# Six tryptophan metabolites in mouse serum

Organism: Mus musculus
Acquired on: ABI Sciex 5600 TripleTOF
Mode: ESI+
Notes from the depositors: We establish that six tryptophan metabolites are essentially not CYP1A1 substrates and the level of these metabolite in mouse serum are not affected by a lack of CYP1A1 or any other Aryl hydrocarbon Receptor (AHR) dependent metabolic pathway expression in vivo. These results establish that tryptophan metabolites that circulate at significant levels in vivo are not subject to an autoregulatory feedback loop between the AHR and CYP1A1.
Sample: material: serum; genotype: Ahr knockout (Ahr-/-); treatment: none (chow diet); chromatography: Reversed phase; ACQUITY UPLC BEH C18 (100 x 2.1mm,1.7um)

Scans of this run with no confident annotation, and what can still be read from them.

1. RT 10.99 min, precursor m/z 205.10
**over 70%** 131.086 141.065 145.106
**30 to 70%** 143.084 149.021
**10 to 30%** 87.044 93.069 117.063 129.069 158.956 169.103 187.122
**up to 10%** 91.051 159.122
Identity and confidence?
Likely inorganic or metal-containing ion. A better scan would help confirm this. (p = 0.78)

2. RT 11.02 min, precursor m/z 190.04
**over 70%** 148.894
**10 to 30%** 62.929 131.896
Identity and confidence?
Likely inorganic or metal-containing ion. A better scan would help confirm this. (p = 0.78)

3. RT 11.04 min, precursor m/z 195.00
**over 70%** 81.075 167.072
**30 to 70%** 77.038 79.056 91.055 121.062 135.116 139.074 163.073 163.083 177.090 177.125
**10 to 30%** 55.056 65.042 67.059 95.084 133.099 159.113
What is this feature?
No confident formula. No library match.

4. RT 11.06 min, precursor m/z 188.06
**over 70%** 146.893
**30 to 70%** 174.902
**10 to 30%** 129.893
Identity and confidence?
Likely inorganic or metal-containing ion. (p = 0.80)

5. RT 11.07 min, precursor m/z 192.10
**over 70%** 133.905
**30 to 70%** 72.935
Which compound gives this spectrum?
Likely inorganic or metal-containing ion. A better scan would help confirm this. (p = 0.78)

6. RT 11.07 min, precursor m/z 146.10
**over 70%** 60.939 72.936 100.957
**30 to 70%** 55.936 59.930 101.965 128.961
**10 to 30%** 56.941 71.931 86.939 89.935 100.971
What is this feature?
Likely inorganic or metal-containing ion. (p = 0.80)

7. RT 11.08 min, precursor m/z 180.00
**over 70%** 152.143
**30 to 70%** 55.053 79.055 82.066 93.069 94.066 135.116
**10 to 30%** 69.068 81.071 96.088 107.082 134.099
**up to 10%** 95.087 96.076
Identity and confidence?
Likely inorganic or metal-containing ion. A better scan would help confirm this. (p = 0.78)

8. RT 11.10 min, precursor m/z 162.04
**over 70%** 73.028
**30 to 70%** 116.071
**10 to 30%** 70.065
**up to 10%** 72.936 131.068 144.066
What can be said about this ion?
Fragments with one fitting formula: 73.028 C3H5O2+. No confident formula. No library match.

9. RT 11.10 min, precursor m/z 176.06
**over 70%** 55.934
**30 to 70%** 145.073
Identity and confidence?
Likely inorganic or metal-containing ion. A better scan would help confirm this. (p = 0.78)

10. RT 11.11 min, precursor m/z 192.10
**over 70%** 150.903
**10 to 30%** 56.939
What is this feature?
Likely inorganic or metal-containing ion. A better scan would help confirm this. (p = 0.78)

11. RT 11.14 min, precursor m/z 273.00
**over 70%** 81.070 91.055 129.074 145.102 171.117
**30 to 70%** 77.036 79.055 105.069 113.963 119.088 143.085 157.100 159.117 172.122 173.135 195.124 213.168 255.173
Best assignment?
No confident formula. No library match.

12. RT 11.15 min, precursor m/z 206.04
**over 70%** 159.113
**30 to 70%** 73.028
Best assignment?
Likely inorganic or metal-containing ion. A better scan would help confirm this. (p = 0.78)

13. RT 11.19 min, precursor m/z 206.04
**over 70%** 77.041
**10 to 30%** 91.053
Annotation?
Likely inorganic or metal-containing ion. A better scan would help confirm this. (p = 0.78)

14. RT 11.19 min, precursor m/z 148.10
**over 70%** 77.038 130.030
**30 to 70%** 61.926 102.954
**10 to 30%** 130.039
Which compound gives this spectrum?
Likely inorganic or metal-containing ion. A better scan would help confirm this. (p = 0.78)

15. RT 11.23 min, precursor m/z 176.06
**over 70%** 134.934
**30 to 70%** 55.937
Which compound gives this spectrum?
Likely inorganic or metal-containing ion. A better scan would help confirm this. (p = 0.78)
